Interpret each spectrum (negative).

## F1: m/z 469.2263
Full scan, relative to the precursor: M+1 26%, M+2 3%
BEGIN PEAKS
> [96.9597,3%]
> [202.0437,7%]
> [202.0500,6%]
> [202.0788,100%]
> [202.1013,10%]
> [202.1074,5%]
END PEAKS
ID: Probably not a sample metabolite as such: magnesium adduct ion, MgC18H36N3O8Na-. Confidence 0.50. Retention 2134 s. Collision energy 25.

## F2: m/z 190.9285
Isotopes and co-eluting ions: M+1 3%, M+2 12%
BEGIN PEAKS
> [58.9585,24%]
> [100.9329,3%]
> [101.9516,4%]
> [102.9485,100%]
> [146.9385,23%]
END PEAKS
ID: Reads as inorganic or metal-containing ion. Confidence 0.80. Retention 2169 s. Collision energy 25.

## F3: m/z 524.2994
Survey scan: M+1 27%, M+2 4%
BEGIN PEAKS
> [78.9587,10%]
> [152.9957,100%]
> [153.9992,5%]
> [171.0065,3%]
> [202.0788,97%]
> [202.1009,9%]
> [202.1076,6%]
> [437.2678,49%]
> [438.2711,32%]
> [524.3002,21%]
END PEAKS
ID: Probably LPS 18:0, C24H48NO9P, as [M-H]-. Confidence 0.84. Retention 2131 s. Collision energy 25.
Peak formulas, by exact mass: 78.9587 O3P- | 152.9957 C3H6O5P- | 524.3002 precursor

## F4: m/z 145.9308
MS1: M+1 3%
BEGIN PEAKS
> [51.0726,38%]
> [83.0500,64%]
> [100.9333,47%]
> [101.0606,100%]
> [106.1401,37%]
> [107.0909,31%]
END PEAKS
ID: Reads as inorganic or metal-containing ion. A better scan would help confirm this. Confidence 0.78. Retention 2159 s. Collision energy 25.

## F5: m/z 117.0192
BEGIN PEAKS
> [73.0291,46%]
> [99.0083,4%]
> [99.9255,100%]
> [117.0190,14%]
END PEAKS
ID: Ion C4H5O4-, likely [M-H]- of C4H6O4; structure open. The spectrum may be mixed. Retention 2123 s. Collision energy 25.

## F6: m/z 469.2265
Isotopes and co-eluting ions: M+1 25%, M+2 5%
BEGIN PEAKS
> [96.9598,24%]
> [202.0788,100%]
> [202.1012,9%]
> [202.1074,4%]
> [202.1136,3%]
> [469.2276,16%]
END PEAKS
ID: Probably not a sample metabolite as such: magnesium adduct ion, MgC18H36N3O8Na-. Confidence 0.50. Retention 2167 s. Collision energy 25.

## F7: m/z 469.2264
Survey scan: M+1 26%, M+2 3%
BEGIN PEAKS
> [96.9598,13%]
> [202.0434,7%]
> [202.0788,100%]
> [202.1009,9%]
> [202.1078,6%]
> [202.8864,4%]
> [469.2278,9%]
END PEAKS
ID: Probably not a sample metabolite as such: magnesium adduct ion, MgC18H36N3O8Na-. Confidence 0.50. Retention 2152 s. Collision energy 25.

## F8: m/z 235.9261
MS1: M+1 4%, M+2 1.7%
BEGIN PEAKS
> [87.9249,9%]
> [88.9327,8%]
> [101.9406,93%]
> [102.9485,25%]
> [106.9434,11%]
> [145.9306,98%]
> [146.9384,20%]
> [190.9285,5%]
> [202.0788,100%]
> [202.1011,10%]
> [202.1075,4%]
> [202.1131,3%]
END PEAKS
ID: Reads as inorganic or metal-containing ion. Confidence 0.80. Retention 2149 s. Collision energy 25.

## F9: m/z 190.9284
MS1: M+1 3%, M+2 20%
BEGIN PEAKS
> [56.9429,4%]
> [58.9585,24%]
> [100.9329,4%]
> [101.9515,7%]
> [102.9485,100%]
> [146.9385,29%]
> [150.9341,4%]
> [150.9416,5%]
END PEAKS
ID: Reads as inorganic or metal-containing ion. Confidence 0.80. Retention 2150 s. Collision energy 25.

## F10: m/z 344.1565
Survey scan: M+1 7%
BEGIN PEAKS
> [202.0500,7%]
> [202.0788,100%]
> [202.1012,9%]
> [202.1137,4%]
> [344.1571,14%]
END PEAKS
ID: Formula candidates: C15H27N3O2PS- (62% of fragment height). Retention 2144 s. Collision energy 25.

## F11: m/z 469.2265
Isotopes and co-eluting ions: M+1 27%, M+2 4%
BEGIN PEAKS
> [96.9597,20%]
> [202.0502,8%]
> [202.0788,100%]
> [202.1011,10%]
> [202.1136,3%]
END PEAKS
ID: Probably not a sample metabolite as such: magnesium adduct ion, MgC18H36N3O8Na-. Confidence 0.50. Retention 2161 s. Collision energy 25.

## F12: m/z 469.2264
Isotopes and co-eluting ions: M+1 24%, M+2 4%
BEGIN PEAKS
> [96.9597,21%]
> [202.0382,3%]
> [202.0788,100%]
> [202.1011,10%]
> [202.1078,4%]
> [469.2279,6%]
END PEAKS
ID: Probably not a sample metabolite as such: magnesium adduct ion, MgC18H36N3O8Na-. Confidence 0.50. Retention 2160 s. Collision energy 25.

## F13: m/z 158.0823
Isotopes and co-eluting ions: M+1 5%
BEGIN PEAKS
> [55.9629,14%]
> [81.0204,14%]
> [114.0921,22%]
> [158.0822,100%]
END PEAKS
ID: Ion C7H12NO3-, likely [M-H]- of C7H13NO3; structure open. Retention 2124 s. Collision energy 25.

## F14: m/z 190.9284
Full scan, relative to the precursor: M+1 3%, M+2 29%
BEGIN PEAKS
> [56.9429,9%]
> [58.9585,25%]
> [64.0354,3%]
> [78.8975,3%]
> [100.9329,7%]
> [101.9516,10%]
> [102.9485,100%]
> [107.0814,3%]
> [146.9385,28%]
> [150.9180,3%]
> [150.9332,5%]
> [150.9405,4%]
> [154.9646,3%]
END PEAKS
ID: Reads as inorganic or metal-containing ion. Confidence 0.80. Retention 2142 s. Collision energy 25.

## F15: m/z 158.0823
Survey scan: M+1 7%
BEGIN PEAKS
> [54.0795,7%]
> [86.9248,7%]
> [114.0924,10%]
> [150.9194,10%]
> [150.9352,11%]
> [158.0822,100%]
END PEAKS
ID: Best ion formula, uncertain: C7H12NO3-. Retention 2161 s. Collision energy 25.

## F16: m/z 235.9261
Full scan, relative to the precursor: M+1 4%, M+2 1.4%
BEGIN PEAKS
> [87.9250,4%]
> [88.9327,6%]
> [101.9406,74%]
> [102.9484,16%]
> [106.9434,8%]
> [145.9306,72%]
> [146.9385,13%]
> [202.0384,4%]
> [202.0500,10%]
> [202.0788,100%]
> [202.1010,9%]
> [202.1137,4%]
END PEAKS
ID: Reads as inorganic or metal-containing ion. Confidence 0.80. Retention 2143 s. Collision energy 25.

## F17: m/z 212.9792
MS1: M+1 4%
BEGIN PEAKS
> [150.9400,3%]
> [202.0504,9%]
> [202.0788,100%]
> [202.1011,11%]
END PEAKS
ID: Ion formula C4F7O2-; adduct and structure open. Much of the strong signal is not assigned to this ion. Retention 2108 s. Collision energy 25.

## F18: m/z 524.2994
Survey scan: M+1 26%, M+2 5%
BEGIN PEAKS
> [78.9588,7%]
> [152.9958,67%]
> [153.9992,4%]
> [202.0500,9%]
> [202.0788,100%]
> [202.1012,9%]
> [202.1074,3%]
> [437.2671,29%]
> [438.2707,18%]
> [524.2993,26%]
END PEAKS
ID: Probably LPS 18:0, C24H48NO9P, as [M-H]-. Confidence 0.84. Retention 2122 s. Collision energy 25.
Peak formulas, by exact mass: 78.9588 O3P- | 152.9958 C3H6O5P- | 202.0500 C11H8NO3- | 437.2671 C21H42O7P- loss of C3H5NO2 | 524.2993 precursor

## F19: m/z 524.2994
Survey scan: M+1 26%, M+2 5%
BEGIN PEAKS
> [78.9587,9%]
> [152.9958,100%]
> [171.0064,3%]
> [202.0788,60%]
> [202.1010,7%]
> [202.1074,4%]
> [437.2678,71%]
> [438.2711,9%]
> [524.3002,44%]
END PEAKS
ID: Probably LPS 18:0, C24H48NO9P, as [M-H]-. Confidence 0.84. Retention 2121 s. Collision energy 25.
Peak formulas, by exact mass: 78.9587 O3P- | 152.9958 C3H6O5P- | 524.3002 precursor

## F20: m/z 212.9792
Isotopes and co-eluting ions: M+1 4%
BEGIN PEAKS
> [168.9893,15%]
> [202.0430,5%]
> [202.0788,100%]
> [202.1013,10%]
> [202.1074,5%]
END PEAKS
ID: Ion formula C4F7O2-; adduct and structure open. Much of the strong signal is not assigned to this ion. Retention 2132 s. Collision energy 25.

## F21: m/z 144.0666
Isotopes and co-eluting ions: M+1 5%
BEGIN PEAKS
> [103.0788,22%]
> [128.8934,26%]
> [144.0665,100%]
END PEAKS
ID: Best ion formula, uncertain: C6H10NO3-. A better scan would help confirm this. Retention 2143 s. Collision energy 25.

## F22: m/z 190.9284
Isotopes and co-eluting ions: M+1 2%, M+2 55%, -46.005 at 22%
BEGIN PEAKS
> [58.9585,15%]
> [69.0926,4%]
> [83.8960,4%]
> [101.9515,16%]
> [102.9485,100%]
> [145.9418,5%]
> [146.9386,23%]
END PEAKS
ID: Reads as inorganic or metal-containing ion. Confidence 0.80. Retention 2135 s. Collision energy 25.

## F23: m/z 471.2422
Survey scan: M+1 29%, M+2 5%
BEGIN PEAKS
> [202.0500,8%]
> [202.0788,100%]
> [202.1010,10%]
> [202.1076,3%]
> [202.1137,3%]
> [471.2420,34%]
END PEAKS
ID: [M-H]- of C24H40O7S; a weak lead is CC(CCC(=O)O)C1CCC2C3CCC4CC(OS(=O)(=O)O)CCC4(C)C3CC(O)C12C or something close to it. Confidence 0.50. Retention 2125 s. Collision energy 25.
Possible structures for C24H40O7S [M-H]- (probability): 0.08 Chenodeoxycholic acid sulfate, CC(CCC(=O)O)C1CCC2C3C(OS(=O)(=O)O)CC4CC(O)CCC4(C)C3CCC12C | 0.07 deoxycholic acid 12-sulfate, CC(CCC(=O)O)C1CCC2C3CCC4CC(O)CCC4(C)C3CC(OS(=O)(=O)O)C12C | 0.05 deoxycholic acid sulfate, CC(CCC(=O)OS(=O)(=O)O)C1CCC2C3C(O)CC4CCCCC4(C)C3CC(O)C12C | 0.03 CC(CCC(=O)O)C1CCC2C3CCC4CC(OS(=O)(=O)O)CCC4(C)C3CC(O)C12C | 0.77 not listed

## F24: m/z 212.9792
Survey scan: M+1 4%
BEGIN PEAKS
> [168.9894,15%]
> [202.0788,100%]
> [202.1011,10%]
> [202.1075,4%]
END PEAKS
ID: Ion formula C4F7O2-; adduct and structure open. Much of the strong signal is not assigned to this ion. Retention 2142 s. Collision energy 25.

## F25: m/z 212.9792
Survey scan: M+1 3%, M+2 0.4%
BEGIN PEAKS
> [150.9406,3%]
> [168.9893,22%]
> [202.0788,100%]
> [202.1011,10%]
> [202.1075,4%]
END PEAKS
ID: Ion formula C4F7O2-; adduct and structure open. Much of the strong signal is not assigned to this ion. Retention 2168 s. Collision energy 25.

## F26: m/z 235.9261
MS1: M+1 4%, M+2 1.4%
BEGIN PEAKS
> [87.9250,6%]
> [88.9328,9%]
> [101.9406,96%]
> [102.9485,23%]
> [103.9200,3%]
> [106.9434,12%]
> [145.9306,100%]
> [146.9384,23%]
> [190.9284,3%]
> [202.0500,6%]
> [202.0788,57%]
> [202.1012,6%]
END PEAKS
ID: Reads as inorganic or metal-containing ion. Confidence 0.80. Retention 2168 s. Collision energy 25.

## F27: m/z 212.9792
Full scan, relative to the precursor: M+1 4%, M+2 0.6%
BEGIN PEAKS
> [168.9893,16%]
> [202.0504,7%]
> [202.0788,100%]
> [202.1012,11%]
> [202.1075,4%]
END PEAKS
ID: Ion formula C4F7O2-; adduct and structure open. Much of the strong signal is not assigned to this ion. Retention 2151 s. Collision energy 25.

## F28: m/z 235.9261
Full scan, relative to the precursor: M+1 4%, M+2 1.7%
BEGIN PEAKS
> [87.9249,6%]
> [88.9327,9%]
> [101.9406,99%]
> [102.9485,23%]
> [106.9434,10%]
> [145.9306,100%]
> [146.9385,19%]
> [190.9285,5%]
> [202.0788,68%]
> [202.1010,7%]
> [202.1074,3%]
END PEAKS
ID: Reads as inorganic or metal-containing ion. Confidence 0.80. Retention 2159 s. Collision energy 25.

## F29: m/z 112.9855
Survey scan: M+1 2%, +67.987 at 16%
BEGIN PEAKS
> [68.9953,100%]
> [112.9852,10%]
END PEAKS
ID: Likely Trifluoroacetic acid, O=C(O)C(F)(F)F (C2HF3O2, [M-H]-). Likely class: Carboxylic acids and derivatives. Confidence 0.70. Retention 2144 s. Collision energy 25.
Peak formulas, by exact mass: 68.9953 CF3- loss of CO2 | 112.9852 precursor
Possible structures for C2HF3O2 [M-H]- (probability): 0.70 Trifluoroacetic acid, O=C(O)C(F)(F)F | 0.04 2,2-difluoro-2-hydroxyacetyl fluoride, O=C(F)C(O)(F)F | 0.26 not listed

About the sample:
Source: Homo sapiens
Mass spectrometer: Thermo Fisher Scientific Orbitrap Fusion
Extract: methanol
Clinical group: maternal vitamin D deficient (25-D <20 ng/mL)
Material: infant stool
Sample: vitamin d status: Low; sample source: Infant Stool MS Ionization; chromatography: Reversed phase; Phenomenex Luna C18 (100 mm x 1 mm, 3-micron, 100 angstrom Pore)
Project: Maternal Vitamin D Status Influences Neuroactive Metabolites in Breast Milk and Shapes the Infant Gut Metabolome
